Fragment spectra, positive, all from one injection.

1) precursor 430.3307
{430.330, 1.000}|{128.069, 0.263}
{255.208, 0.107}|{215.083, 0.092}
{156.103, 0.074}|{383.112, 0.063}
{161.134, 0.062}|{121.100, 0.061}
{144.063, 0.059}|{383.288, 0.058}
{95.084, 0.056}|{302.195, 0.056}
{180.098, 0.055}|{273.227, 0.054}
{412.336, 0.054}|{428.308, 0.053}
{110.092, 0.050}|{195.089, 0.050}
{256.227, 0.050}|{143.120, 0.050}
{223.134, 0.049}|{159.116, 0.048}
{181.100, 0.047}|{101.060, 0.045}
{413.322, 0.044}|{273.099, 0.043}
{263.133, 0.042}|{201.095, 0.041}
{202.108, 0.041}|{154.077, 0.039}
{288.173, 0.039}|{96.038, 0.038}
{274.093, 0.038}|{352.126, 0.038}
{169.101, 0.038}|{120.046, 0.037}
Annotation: Ion formula probably C27H44NO3+. RT 5.5 min.

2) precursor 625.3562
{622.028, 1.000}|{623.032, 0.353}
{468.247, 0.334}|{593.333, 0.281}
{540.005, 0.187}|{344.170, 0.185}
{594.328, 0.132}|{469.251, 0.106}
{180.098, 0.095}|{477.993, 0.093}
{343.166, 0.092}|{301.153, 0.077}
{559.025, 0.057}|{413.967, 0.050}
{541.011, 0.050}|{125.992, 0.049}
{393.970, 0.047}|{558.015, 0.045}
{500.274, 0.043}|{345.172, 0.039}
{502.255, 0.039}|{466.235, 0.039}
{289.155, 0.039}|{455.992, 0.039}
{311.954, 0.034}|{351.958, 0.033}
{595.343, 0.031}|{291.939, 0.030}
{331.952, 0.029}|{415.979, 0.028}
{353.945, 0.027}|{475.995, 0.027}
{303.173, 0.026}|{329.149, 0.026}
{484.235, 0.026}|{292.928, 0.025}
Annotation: Ion formula C34H49N4O7+; adduct and structure open. A better scan would help confirm this. Some main peaks are unassigned, so the spectrum may be mixed. RT 5.5 min.

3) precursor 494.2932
{414.337, 1.000} C27H44NO2+ loss of SO3|{396.325, 0.595} C27H42NO+ loss of H2O4S
{415.339, 0.282}|{494.293, 0.161} precursor
{397.328, 0.157}|{416.343, 0.047}
{398.329, 0.031}
Annotation: Likely formula C27H43NO5S ([M+H]+, ion C27H44NO5S+). RT 5.5 min.

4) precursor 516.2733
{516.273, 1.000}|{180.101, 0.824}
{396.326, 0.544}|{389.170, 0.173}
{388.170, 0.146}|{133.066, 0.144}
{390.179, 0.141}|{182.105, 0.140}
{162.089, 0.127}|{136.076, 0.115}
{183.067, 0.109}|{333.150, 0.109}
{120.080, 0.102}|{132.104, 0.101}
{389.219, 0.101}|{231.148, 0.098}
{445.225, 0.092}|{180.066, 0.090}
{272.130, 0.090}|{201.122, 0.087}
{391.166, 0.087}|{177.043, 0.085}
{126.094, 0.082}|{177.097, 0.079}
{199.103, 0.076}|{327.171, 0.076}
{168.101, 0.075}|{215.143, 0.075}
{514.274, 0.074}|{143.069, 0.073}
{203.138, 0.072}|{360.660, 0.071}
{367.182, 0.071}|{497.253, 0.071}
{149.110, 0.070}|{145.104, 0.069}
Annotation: Ion formula probably C27H43NNaO5S+. Another ion of the same compound would help confirm this. RT 5.6 min.

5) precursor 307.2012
{182.117, 1.000} C10H16NO2+ loss of C7H11NO|{122.096, 0.699} C8H12N+ loss of C9H15NO3
{164.106, 0.185} C10H14NO+ loss of C7H13NO2|{247.180, 0.180} C15H23N2O+ loss of C2H4O2
{183.120, 0.112}|{136.111, 0.058} C9H14N+ loss of C8H13NO3
{126.090, 0.054} C7H12NO+ loss of C10H15NO2|{123.101, 0.052}
{108.081, 0.040} C7H10N+ loss of C10H17NO3|{109.088, 0.034}
{248.183, 0.032}|{165.094, 0.031}
{105.069, 0.030}|{180.101, 0.026}
{220.132, 0.025}|{121.089, 0.019}
{107.071, 0.019}|{119.086, 0.017}
{110.096, 0.011}|{184.124, 0.011}
{137.111, 0.010}|{94.063, 0.010}
{120.081, 0.010}
Annotation: Ion formula probably C17H27N2O3+. RT 5.7 min.

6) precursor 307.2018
{182.117, 1.000} C10H16NO2+ loss of C7H11NO|{122.097, 0.853} C8H12N+ loss of C9H15NO3
{164.106, 0.188} C10H14NO+ loss of C7H13NO2|{247.179, 0.147} C15H23N2O+ loss of C2H4O2
{183.120, 0.136}|{123.100, 0.080}
{126.091, 0.061} C7H12NO+ loss of C10H15NO2|{136.111, 0.050} C9H14N+ loss of C8H13NO3
{108.079, 0.046}|{105.069, 0.037}
{165.088, 0.033}|{248.182, 0.033}
{180.102, 0.028}|{109.088, 0.025}
{121.088, 0.024}|{107.073, 0.024}
{119.085, 0.022}|{165.108, 0.019}
{110.096, 0.016}|{234.147, 0.012}
{220.135, 0.011}|{147.081, 0.011}
Annotation: Ion formula probably C17H27N2O3+. RT 5.7 min.

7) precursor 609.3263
{180.101, 1.000} C10H14NO2+|{303.168, 0.339} C17H23N2O3+
{181.104, 0.273}|{304.169, 0.116}
{317.147, 0.104} C14H23NO7+•|{301.154, 0.089} C17H21N2O3+
{319.162, 0.084}|{305.188, 0.077} C22H25O+
{329.182, 0.069}|{466.224, 0.061}
{133.084, 0.060}|{120.084, 0.058}
{464.217, 0.057} C26H30N3O5+ loss of C7H15NO2|{356.219, 0.054}
{357.117, 0.052} C17H17N4O5+|{324.142, 0.052} C16H22NO6+
{124.075, 0.051} C7H10NO+|{468.255, 0.051}
{299.139, 0.050} C17H19N2O3+|{464.244, 0.050}
{130.090, 0.048}|{345.123, 0.048} C21H17N2O3+
{361.177, 0.047}|{593.331, 0.045}
{164.068, 0.044}|{171.109, 0.044}
{344.120, 0.043}|{197.115, 0.043}
{465.221, 0.043}|{486.269, 0.043}
{328.173, 0.042}|{347.158, 0.042} C18H23N2O5+
{344.680, 0.041}|{482.218, 0.041}
{119.052, 0.040}|{283.194, 0.040}
Annotation: Ion formula probably C33H45N4O7+. RT 5.8 min.

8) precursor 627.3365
{377.171, 1.000}|{502.253, 0.483} C26H36N3O7+ loss of C7H11NO
{180.101, 0.310} C10H14NO2+|{484.236, 0.244} C30H32N2O4+•
{503.258, 0.191}|{378.173, 0.186}
{466.234, 0.151}|{624.029, 0.129}
{303.169, 0.114} C17H23N2O3+|{467.242, 0.113} C28H35O6+ loss of C5H12N4O2
{301.148, 0.108}|{363.153, 0.099} C18H23N2O6+
{359.164, 0.094} C24H23O3+|{609.332, 0.090}
{468.238, 0.090}|{411.216, 0.088} C25H31O5+
{253.129, 0.086} C11H17N4O3+|{299.136, 0.080}
{470.256, 0.080}|{360.167, 0.080}
{522.130, 0.074}|{263.150, 0.073} C13H19N4O2+
{367.193, 0.072}|{202.081, 0.071} C7H12N3O4+
{485.297, 0.071}|{329.182, 0.070}
{485.258, 0.070} C22H37N4O8+ loss of C11H10|{126.091, 0.069} C7H12NO+
{168.097, 0.069} C4H14N3O4+|{283.144, 0.068} C17H19N2O2+
{314.183, 0.066}|{225.124, 0.065}
{443.227, 0.064} C23H31N4O5+ loss of C10H16O3|{187.088, 0.063}
{592.324, 0.063}|{288.135, 0.063}
Annotation: Likely formula C33H46N4O8 ([M+H]+, ion C33H47N4O8+). RT 5.8 min.

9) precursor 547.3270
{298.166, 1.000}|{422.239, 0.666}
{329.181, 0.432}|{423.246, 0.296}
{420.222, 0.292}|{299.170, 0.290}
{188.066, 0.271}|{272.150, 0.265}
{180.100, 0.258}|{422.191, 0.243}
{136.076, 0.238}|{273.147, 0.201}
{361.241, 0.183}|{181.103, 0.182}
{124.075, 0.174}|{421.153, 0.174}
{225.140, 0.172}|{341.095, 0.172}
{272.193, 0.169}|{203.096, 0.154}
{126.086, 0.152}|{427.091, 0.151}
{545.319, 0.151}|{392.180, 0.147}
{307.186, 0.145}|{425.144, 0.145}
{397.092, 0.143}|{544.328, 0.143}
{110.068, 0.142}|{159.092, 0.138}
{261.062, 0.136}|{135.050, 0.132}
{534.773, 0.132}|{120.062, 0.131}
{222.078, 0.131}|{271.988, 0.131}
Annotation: Ion formula probably C32H43N4O4+. A better scan would help confirm this. RT 5.8 min.

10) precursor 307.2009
{182.118, 1.000} C10H16NO2+ loss of C7H11NO|{122.096, 0.655} C8H12N+ loss of C9H15NO3
{164.108, 0.314}|{247.180, 0.231} C15H23N2O+ loss of C2H4O2
{180.100, 0.219} C10H14NO2+ loss of C7H13NO|{136.111, 0.184} C9H14N+ loss of C8H13NO3
{123.099, 0.139}|{126.094, 0.137}
{183.120, 0.127}|{108.079, 0.097}
{136.074, 0.071}|{248.183, 0.056}
{120.079, 0.054}|{220.133, 0.051} C13H18NO2+ loss of C4H9NO
{161.091, 0.050} C6H13N2O3+ loss of C11H14|{259.174, 0.046}
{167.106, 0.043} C10H15O2+ loss of C7H12N2O|{147.079, 0.042} C10H11O+ loss of C7H16N2O2
{119.084, 0.041}|{165.092, 0.039}
{95.084, 0.037}|{181.105, 0.037}
{121.093, 0.036}|{272.119, 0.035}
{164.067, 0.034}|{279.108, 0.034}
{155.029, 0.031}|{175.035, 0.031}
{184.123, 0.031}|{171.083, 0.031}
{119.014, 0.031}|{261.104, 0.031}
{124.074, 0.030}|{215.136, 0.030}
{215.195, 0.030}|{232.151, 0.030}
Annotation: Ion formula probably C17H27N2O3+. RT 5.8 min.

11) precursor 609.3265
{180.101, 1.000} C10H14NO2+|{303.169, 0.501} C17H23N2O3+
{304.174, 0.204}|{181.107, 0.165} C8H13N4O+
{182.078, 0.161}|{301.154, 0.160} C17H21N2O3+
{317.146, 0.090}|{164.065, 0.089} C4H10N3O4+
{124.073, 0.076}|{179.099, 0.073}
{287.143, 0.063} C21H19O+|{319.169, 0.063} C22H23O2+
{485.251, 0.063} C28H37O7+ loss of C5H8N4|{136.075, 0.061} C8H10NO+
{302.154, 0.058} C21H20NO+|{331.090, 0.056} C16H15N2O6+
{609.319, 0.056} precursor|{472.256, 0.054} C29H34N3O3+ loss of C4H11NO4
{162.088, 0.054}|{228.106, 0.052}
{301.193, 0.052} C23H25+|{150.097, 0.049}
{318.094, 0.049}|{305.189, 0.048} C22H25O+
{476.178, 0.046}|{145.108, 0.046} C5H13N4O+
{168.103, 0.045}|{134.098, 0.045}
{261.169, 0.044}|{156.083, 0.043}
{105.069, 0.043} C8H9+|{470.214, 0.042}
{486.263, 0.042} C31H36NO4+ loss of C2H9N3O3|{317.116, 0.041} C21H17O3+
{274.169, 0.039}|{323.093, 0.039}
Annotation: Likely formula C33H44N4O7 ([M+H]+, ion C33H45N4O7+). RT 5.8 min.
Structure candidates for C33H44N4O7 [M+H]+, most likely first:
CCC1=C(C)C(Cc2[nH]c(Cc3[nH]c(CC4NC(=O)C(C)=C4CCO)c(C)c3CCC(=O)O)c(CCC(=O)O)c2C)NC1=O (0.30)
CC=C1C(=O)NC(Cc2[nH]c(Cc3[nH]c(=CC4NC(=O)C(C)C4CC)c(=CO)c3CCC(=O)O)c(CCC(=O)O)c2C)C1C (0.04)
CCC1C(=O)NC(Cc2[nH]c(Cc3[nH]c(C=C4NC(=O)C(C)C4CC)c(C)c3CCC(=O)O)c(CCC(=O)O)c2C)C1=CO (0.04)
other (0.62)

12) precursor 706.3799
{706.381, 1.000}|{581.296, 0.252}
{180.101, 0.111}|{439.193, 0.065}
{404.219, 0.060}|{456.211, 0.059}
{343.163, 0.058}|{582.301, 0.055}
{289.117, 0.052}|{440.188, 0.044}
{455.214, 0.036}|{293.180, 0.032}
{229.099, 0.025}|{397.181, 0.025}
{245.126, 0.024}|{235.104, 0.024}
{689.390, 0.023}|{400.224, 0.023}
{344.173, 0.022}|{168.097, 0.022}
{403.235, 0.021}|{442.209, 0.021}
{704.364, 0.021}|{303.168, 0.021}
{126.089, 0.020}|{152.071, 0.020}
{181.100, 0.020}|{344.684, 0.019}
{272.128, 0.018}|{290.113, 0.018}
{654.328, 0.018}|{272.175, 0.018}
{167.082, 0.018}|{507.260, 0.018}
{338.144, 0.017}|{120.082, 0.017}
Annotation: Low-mass fragments fit 152.071 C8H10NO2+. RT 5.9 min.

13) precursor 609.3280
{180.101, 1.000} C10H14NO2+|{303.169, 0.372} C17H23N2O3+
{181.105, 0.130}|{124.074, 0.087}
{484.271, 0.078}|{304.172, 0.077}
{359.194, 0.074} C20H27N2O4+|{484.257, 0.069} C30H34N3O3+ loss of C3H11NO4
{317.154, 0.069} C22H21O2+|{182.078, 0.056}
{164.070, 0.053} C9H10NO2+|{287.142, 0.033}
{485.279, 0.032}|{361.174, 0.030}
{347.162, 0.030}|{166.086, 0.025}
{266.125, 0.023}|{466.216, 0.022}
{468.252, 0.022}|{360.201, 0.021}
{305.140, 0.021}|{485.235, 0.021}
{411.203, 0.021}|{247.117, 0.020}
{126.091, 0.020}|{472.256, 0.020}
{319.171, 0.020}|{121.088, 0.019}
{182.107, 0.018}|{348.150, 0.018}
{232.097, 0.018}|{301.153, 0.018}
{134.097, 0.017}|{306.144, 0.017}
{251.207, 0.017}|{123.075, 0.016}
Annotation: Likely formula C33H44N4O7 ([M+H]+, ion C33H45N4O7+). RT 5.9 min.
Structure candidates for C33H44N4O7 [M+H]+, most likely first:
CCC1=C(C)C(Cc2[nH]c(Cc3[nH]c(CC4NC(=O)C(C)=C4CCO)c(C)c3CCC(=O)O)c(CCC(=O)O)c2C)NC1=O (0.30)
CC=C1C(=O)NC(Cc2[nH]c(Cc3[nH]c(=CC4NC(=O)C(C)C4CC)c(=CO)c3CCC(=O)O)c(CCC(=O)O)c2C)C1C (0.04)
CCC1C(=O)NC(Cc2[nH]c(Cc3[nH]c(C=C4NC(=O)C(C)C4CC)c(C)c3CCC(=O)O)c(CCC(=O)O)c2C)C1=CO (0.04)
other (0.62)

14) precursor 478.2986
{380.332, 1.000} C27H42N+ loss of H2O4S|{398.341, 0.282} C27H44NO+ loss of SO3
{478.299, 0.244} precursor|{381.333, 0.228}
{399.346, 0.125}|{382.342, 0.104}
{400.353, 0.061}|{180.105, 0.057} C7H18NO2S+
{401.359, 0.036}|{383.343, 0.025}
{345.189, 0.023}|{392.157, 0.023}
{464.247, 0.021}|{258.135, 0.021}
{133.068, 0.021}|{295.146, 0.021}
{130.063, 0.020}|{166.089, 0.020}
{168.102, 0.019}|{331.161, 0.019}
{177.053, 0.019}|{275.175, 0.019}
{98.095, 0.018}|{230.165, 0.018}
{144.081, 0.018}|{345.228, 0.018}
{105.068, 0.018}|{384.359, 0.018}
{459.237, 0.017}|{257.164, 0.016}
{265.141, 0.016}|{186.099, 0.015}
{380.268, 0.015}|{203.065, 0.015}
{265.180, 0.015}|{338.245, 0.015}
Annotation: Ion formula probably C27H44NO4S+. RT 5.9 min.

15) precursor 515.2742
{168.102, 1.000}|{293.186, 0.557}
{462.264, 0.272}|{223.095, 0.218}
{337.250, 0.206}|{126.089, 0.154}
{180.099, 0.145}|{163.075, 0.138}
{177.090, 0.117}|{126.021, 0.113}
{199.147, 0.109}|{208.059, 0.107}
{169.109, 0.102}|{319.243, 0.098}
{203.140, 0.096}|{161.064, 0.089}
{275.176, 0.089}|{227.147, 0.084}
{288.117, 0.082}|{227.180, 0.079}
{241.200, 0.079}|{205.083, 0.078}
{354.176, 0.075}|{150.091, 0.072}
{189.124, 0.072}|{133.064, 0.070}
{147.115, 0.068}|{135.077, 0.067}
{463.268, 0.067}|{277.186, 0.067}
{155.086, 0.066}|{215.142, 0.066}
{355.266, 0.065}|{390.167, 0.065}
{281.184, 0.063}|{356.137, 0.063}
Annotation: Low-mass fragments fit 150.091 C9H12NO+. RT 5.9 min.

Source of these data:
Listed for the study as a whole: Homo sapiens, Rattus norvegicus
Mass spectrometer: maXis
Preparation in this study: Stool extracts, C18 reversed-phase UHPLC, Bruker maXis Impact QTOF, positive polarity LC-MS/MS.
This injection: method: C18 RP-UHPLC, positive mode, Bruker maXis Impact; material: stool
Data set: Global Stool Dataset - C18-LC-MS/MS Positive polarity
Keywords: Stool
